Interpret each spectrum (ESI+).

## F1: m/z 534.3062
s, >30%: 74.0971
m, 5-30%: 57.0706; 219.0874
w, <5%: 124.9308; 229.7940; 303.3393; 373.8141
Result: Candidate ion formulas, none certain: C29H44NO8+ 0.51. Assuming C29H44NO8+: peaks explained: 219.0874 C9H15O6+, 57.0706 C4H9+. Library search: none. RT 8.3 min.

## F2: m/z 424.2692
s, >30%: 74.0970 [C4H12N+]
m, 5-30%: 57.0706 [C4H9+]; 303.3419
w, <5%: 270.3198
Result: Tentative composition C23H38NO6+. Confidence 0.57. RT 8.3 min.

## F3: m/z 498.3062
s, >30%: 74.0970 [C4H12N+]
m, 5-30%: 57.0706 [C4H9+]
w, <5%: 184.2167; 188.9690; 398.1638
Result: Tentative composition C26H44NO8+. Confidence 0.71. RT 8.3 min.

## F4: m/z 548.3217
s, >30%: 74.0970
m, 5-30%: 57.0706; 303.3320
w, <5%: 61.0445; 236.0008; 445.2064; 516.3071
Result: By mass alone: 74.0970 C4H12N+. Candidate ion formulas, none certain: C30H46NO8+ 0.30. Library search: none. RT 8.4 min.

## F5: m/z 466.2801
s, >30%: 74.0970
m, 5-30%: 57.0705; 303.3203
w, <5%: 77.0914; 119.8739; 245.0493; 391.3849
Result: Candidate ion formulas, none certain: C25H40NO7+ 0.55. Assuming C25H40NO7+: peaks explained: 74.0970 C4H12N+, 57.0705 C4H9+. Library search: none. RT 8.5 min.

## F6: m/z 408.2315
s, >30%: 74.0970 [C4H12N+]
m, 5-30%: 57.0706 [C4H9+]; 303.3322
w, <5%: 70.9308; 93.9134; 183.2291; 271.2369; 275.7233; 300.1848
Result: Tentative composition C21H34N3O3S+. Confidence 0.51. RT 8.6 min.
Structure candidates for C21H33N3O3S [M+H]+, most likely first: CCN(CC)S(=O)(=O)Nc1ccc2occ(C3CCN(CC(C)C)CC3)c2c1, p=0.11; other, p=0.89

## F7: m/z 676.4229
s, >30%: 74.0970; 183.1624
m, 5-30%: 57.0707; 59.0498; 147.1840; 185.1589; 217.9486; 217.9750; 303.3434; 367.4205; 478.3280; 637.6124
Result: By mass alone: 74.0970 C4H12N+, 59.0498 C3H7O+. No formula scored well. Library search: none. RT 8.9 min.

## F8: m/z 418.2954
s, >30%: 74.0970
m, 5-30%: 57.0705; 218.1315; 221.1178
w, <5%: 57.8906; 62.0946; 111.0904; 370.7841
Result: Candidate ion formulas, none certain: C25H40NO4+ 0.79. Top candidate: [M+H]+ of C25H39NO4. Assuming C25H40NO4+: peaks explained: 221.1178 C13H17O3+, 74.0970 C4H12N+, 57.0705 C4H9+. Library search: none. RT 9.1 min.

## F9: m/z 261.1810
s, >30%: 59.0373; 72.0451 [C3H6NO+]; 86.0605 [C4H8NO+]; 128.1074 [C7H14NO+]; 142.1226 [C8H16NO+]
m, 5-30%: 55.0185 [C3H3O+]; 69.0704 [C5H9+]; 73.0530; 83.0861 [C6H11+]; 95.0864 [C7H11+]; 98.0728; 100.0761 [C5H10NO+]; 107.0858 [C8H11+]; 114.0917 [C6H12NO+]; 115.0993; 119.0859 [C9H11+]; 145.1018 [C11H13+]; 156.1384 [C9H18NO+]; 159.1169; 173.1328; 185.1771; 187.1119; 201.1272; 218.9702; 252.8611; 261.1837 [C12H25N2O4+ precursor]
w, <5%: 81.0704 [C6H9+]; 103.1077
Result: Ion C12H25N2O4+, likely [M+H]+ of C12H24N2O4; structure open. Confidence 0.89. RT 9.2 min.

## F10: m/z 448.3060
s, >30%: 74.0970 [C4H12N+]
m, 5-30%: 57.0707 [C4H9+]; 303.3369; 437.3483
w, <5%: 252.7981; 279.8507; 370.7286
Result: Tentative composition C26H42NO5+. Confidence 0.66. RT 9.3 min.

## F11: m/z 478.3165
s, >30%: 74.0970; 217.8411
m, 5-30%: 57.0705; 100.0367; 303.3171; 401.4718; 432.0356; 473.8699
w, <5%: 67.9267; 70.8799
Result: By mass alone: 74.0970 C4H12N+, 57.0705 C4H9+. No formula scored well. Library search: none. RT 9.4 min.

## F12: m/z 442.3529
s, >30%: 74.0970 [C4H12N+]
m, 5-30%: 57.0704 [C4H9+]; 58.8644; 61.5935; 113.8085; 124.5201; 140.6677; 164.3949; 197.5124; 224.4908
Result: Tentative composition C25H48NO5+. Confidence 0.83. RT 9.5 min.

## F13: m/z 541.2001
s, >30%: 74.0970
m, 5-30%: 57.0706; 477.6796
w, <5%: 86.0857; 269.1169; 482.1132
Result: By mass alone: 74.0970 C4H12N+. Candidate ion formulas, none certain: C28H33N2O7S+ 0.13. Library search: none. RT 9.5 min.

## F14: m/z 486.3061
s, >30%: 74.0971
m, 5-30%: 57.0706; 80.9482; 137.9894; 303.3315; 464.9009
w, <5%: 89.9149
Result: By mass alone: 74.0971 C4H12N+. Candidate ion formulas, none certain: C25H44NO8+ 0.16. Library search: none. RT 9.6 min.

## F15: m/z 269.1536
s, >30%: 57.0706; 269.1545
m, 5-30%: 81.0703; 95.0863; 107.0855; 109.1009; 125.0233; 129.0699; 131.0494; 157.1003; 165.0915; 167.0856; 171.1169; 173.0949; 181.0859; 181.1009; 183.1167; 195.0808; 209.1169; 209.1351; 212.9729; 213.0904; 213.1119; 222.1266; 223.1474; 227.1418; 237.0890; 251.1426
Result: Composition C18H21O2+; not identified further. RT 9.7 min.

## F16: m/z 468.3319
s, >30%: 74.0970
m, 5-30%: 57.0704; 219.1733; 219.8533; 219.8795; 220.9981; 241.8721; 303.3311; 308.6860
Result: By mass alone: 74.0970 C4H12N+, 57.0704 C4H9+. Candidate ion formulas, none certain: C26H46NO6+ 0.42. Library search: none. RT 9.8 min.

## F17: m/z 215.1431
s, >30%: 215.1429 [C15H19O+ precursor]
m, 5-30%: 74.0969; 83.0861 [C6H11+]; 116.0531; 145.1011 [C11H13+]; 159.0807 [C11H11O+]; 173.0961 [C12H13O+]
w, <5%: 76.0552; 105.0697 [C8H9+]; 131.0852 [C10H11+]; 155.0857 [C12H11+]; 157.1008 [C12H13+]; 159.1173 [C12H15+]; 169.1005; 173.1324 [C13H17+]; 187.1119 [C13H15O+]; 187.1479 [C14H19+]; 197.1331 [C15H17+]; 200.1208 [C14H16O+•]
Result: Composition C15H19O+; not identified further. Confidence 1.00. RT 9.9 min.

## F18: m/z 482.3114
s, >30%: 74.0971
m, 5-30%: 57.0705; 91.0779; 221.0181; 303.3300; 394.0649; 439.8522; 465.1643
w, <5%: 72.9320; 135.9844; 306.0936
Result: By mass alone: 74.0971 C4H12N+, 57.0705 C4H9+. Candidate ion formulas, none certain: C26H44NO7+ 0.24. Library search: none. RT 9.9 min.

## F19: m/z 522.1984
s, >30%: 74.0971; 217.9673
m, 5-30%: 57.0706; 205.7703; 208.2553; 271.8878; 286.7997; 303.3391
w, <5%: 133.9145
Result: By mass alone: 74.0971 C4H12N+. Candidate ion formulas, none certain: C26H36NO6S2+ 0.23. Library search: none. RT 10.1 min.

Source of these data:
Source given for the study: environmental samples
MS platform: Q Exactive
Study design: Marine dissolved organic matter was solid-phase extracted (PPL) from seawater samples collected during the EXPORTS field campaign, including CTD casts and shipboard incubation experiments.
Sample: method: LC-MS/MS positive mode, Q Exactive; setting: CTD cast seawater; material: seawater dissolved organic matter (PPL extract)
Data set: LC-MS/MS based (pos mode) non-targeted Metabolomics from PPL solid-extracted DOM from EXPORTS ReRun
